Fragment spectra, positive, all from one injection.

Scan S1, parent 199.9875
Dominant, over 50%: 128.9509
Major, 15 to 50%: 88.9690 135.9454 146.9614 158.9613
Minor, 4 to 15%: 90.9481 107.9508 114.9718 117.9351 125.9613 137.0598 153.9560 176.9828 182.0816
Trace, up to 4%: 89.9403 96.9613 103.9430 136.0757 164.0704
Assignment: Reads as inorganic or metal-containing ion. Confidence 0.80. RT = 2.4 min

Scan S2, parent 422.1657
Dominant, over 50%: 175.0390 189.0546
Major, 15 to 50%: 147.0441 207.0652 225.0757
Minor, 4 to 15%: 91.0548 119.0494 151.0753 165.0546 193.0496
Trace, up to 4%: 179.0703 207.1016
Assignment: Tentatively gardenoside, COC(=O)C1=COC(OC2OC(CO)C(O)C(O)C2O)C2C1C=CC2(O)CO or a related isomer (C17H24O11, [M+NH4]+). Likely class: Prenol lipids. Confidence 0.58. RT = 2.5 min.
Peak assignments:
  91.0548: C7H7+
  119.0494: C8H7O+
  147.0441: C9H7O2+
  151.0753: C9H11O2+
  165.0546: C9H9O3+
  175.0390: C10H7O3+
  189.0546: C11H9O3+
  193.0496: C10H9O4+
  207.0652: C11H11O4+
  225.0757: C11H13O5+
Structure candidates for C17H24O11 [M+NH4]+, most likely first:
  0.30 Feretoside, COC(=O)C1=COC(OC2OC(CO)C(O)C(O)C2O)C2C(CO)=CC(O)C12
  0.30 gardenoside, COC(=O)C1=COC(OC2OC(CO)C(O)C(O)C2O)C2C1C=CC2(O)CO
  0.12 Theviridoside, COC(=O)C1=COC(OC2OC(CO)C(O)C(O)C2O)C2C(CO)=CCC12O
  0.28 none of these

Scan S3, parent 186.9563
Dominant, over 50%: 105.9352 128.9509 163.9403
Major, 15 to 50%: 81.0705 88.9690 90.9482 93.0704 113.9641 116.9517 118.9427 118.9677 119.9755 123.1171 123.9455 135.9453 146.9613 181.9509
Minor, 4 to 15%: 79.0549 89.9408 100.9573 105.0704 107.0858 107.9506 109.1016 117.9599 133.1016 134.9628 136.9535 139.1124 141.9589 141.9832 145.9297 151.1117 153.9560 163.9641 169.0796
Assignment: Reads as inorganic or metal-containing ion. Confidence 0.80. RT = 2.3 min

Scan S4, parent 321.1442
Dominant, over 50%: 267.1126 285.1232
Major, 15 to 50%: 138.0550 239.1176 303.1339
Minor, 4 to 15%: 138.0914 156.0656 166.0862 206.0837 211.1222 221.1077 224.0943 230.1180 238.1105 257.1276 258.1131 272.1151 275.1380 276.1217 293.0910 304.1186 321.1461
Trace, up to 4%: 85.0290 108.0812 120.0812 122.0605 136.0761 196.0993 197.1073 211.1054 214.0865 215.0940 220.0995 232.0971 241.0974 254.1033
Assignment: Tentatively Cc1ncc(CO)c(Cc2nc(C)c(O)c(CO)c2CO)c1O or a related isomer (C16H20N2O5, [M+H]+). Likely class: Pyridines and derivatives. Confidence 0.51. RT = 2.5 min.
Peak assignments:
  138.0550: C7H8NO2+
  138.0914: C8H12NO+
  156.0656: C7H10NO3+
  166.0862: C9H12NO2+
  206.0837: C14H10N2+•
  221.1077: C15H13N2+
  230.1180: C14H16NO2+ loss of C2H5NO3
  239.1176: C15H15N2O+ loss of CH6O4
  258.1131: C15H16NO3+ loss of CH5NO2
  267.1126: C16H15N2O2+ loss of 3 H2O
  285.1232: C16H17N2O3+ loss of 2 H2O
  303.1339: C16H19N2O4+ loss of H2O
  304.1186: C16H18NO5+ loss of NH3
  321.1461: precursor
Structure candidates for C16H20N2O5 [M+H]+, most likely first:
  0.32 Cc1ncc(CO)c(Cc2nc(C)c(O)c(CO)c2CO)c1O
  0.05 Cc1ncc(CO)c(CO)c1Oc1c(C)ncc(CO)c1CO
  0.04 Cc1ncc(Cc2nc(C)c(O)c(CO)c2CO)c(CO)c1O
  0.59 none of these

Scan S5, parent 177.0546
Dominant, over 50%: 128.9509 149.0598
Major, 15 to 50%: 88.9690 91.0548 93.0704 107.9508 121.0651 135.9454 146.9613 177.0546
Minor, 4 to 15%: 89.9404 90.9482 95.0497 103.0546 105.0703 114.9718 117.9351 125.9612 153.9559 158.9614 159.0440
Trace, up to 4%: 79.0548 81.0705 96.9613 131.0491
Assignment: Ion formula probably C10H9O3+. Some main peaks are unassigned, so the spectrum may be mixed. RT = 2.5 min

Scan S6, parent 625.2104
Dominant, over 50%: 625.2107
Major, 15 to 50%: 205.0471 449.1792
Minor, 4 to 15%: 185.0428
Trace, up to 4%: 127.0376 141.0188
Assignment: Ion formula probably C27H38NaO15+. Confidence 0.81. RT = 2.7 min.
Peak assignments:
  127.0376: C4H8NaO3+
  141.0188: C6H5O4+
  185.0428: C6H10NaO5+
  205.0471: C9H10NaO4+
  449.1792: C21H30NaO9+
  625.2107: precursor

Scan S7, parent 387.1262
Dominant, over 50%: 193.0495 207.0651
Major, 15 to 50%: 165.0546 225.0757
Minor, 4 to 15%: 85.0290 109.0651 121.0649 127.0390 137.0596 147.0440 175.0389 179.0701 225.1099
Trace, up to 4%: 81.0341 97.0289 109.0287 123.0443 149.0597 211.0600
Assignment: Ion formula probably C17H23O10+. Confidence 0.79. RT = 2.7 min.
Peak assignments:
  85.0290: C4H5O2+
  109.0651: C7H9O+
  121.0649: C8H9O+
  127.0390: C6H7O3+
  137.0596: C8H9O2+
  147.0440: C9H7O2+
  165.0546: C9H9O3+
  175.0389: C10H7O3+
  179.0701: C10H11O3+
  193.0495: C10H9O4+
  207.0651: C11H11O4+
  225.0757: C11H13O5+

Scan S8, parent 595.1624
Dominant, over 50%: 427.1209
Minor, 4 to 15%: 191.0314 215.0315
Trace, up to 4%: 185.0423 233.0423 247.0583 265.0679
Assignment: Ion C25H32NaO15+, likely [M+Na]+ of C25H32O15; structure open. Confidence 0.79. RT = 2.7 min.
Peak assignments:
  191.0314: C8H8NaO4+
  215.0315: C10H8NaO4+
  427.1209: C17H24NaO11+

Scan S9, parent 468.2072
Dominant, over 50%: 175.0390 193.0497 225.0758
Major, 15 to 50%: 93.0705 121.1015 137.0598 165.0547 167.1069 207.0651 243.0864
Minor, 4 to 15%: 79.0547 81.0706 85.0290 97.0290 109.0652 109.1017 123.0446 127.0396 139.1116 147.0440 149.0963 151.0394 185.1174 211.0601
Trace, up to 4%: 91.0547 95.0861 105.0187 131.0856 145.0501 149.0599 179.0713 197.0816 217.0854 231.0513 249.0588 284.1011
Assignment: Ion C19H34NO12+, likely [M+NH4]+ of C19H30O12; structure open. Confidence 0.78. RT = 2.6 min.
Peak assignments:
  79.0547: C6H7+
  81.0706: C6H9+
  85.0290: C4H5O2+
  93.0705: C7H9+
  97.0290: C5H5O2+
  109.0652: C7H9O+
  109.1017: C8H13+
  121.1015: C9H13+
  123.0446: C7H7O2+
  127.0396: C6H7O3+
  137.0598: C8H9O2+
  139.1116: C9H15O+
  147.0440: C9H7O2+
  149.0963: C10H13O+
  151.0394: C8H7O3+
  165.0547: C9H9O3+
  167.1069: C10H15O2+
  175.0390: C10H7O3+
  185.1174: C10H17O3+
  193.0497: C10H9O4+
  207.0651: C11H11O4+
  211.0601: C10H11O5+
  225.0758: C11H13O5+
  243.0864: C11H15O6+

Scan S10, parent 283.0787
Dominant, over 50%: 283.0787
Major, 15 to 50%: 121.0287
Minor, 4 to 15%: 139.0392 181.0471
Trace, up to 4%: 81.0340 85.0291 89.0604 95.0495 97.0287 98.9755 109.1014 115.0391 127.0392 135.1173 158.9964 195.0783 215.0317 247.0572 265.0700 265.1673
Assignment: Ion C11H16NaO7+, likely [M+Na]+ of C11H16O7; structure open. Confidence 0.82. RT = 2.6 min.
Peak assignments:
  81.0340: C5H5O+
  85.0291: C4H5O2+
  97.0287: C5H5O2+
  109.1014: C8H13+
  121.0287: C7H5O2+
  139.0392: C7H7O3+
  181.0471: C7H10NaO4+
  283.0787: precursor

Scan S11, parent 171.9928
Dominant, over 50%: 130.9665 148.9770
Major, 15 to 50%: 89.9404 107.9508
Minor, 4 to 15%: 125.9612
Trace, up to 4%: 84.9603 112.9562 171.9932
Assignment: Reads as inorganic or metal-containing ion. Confidence 0.80. RT = 2.3 min

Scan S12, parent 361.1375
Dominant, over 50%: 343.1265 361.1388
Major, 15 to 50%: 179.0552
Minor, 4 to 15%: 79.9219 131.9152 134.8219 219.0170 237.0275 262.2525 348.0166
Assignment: Ion formula probably C16H22N2NaO6+. Another ion of the same compound would help confirm this. Confidence 0.74. RT = 2.3 min.
Peak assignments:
  179.0552: C6H11O6+
  237.0275: C10H7NO6+•
  343.1265: C16H20N2NaO5+ loss of H2O
  361.1388: precursor

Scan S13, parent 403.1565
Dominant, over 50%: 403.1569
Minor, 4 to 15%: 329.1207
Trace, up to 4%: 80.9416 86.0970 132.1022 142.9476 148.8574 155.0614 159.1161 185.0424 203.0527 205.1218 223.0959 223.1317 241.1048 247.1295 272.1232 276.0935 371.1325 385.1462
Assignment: Ion formula probably C16H28NaO10+. A better scan would help confirm this. Confidence 0.63. RT = 2.6 min.
Peak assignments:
  159.1161: C12H15+
  185.0424: C6H10NaO5+
  203.0527: C6H12NaO6+
  205.1218: C13H17O2+
  223.1317: C11H20NaO3+
  241.1048: C10H18NaO5+
  329.1207: C13H22NaO8+ loss of C3H6O2
  371.1325: C15H24NaO9+ loss of CH4O
  385.1462: C16H26NaO9+ loss of H2O
  403.1569: precursor

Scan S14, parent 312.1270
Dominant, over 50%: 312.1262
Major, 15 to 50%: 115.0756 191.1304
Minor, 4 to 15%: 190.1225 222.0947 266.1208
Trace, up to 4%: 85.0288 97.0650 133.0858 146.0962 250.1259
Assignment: Ion formula probably C14H19N2O6+. The selected precursor is its M+1 isotope peak. Confidence 0.68. RT = 2.4 min

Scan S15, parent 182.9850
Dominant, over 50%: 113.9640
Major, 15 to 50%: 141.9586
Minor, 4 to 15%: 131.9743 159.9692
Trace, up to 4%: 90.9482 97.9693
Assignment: Reads as inorganic or metal-containing ion. Confidence 0.80. RT = 2.4 min

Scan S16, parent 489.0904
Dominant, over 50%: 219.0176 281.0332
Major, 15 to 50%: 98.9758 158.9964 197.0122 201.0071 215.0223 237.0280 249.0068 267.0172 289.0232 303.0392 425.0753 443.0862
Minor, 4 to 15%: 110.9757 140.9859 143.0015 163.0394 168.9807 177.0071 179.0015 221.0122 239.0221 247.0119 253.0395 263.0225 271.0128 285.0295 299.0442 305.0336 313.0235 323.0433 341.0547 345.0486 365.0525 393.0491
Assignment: Reads as metal adduct ion. Confidence 0.58. RT = 2.7 min

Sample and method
Organism or sample type: Stachytarpheta cayennensis
Instrument: Q Exactive
Sample metadata: extract: methanol-water (4:1); method: C18 reverse phase, positive mode, Q Exactive; material: plant; latitude and longitude as deposited: 21.63 N, 158.04 W
Dataset: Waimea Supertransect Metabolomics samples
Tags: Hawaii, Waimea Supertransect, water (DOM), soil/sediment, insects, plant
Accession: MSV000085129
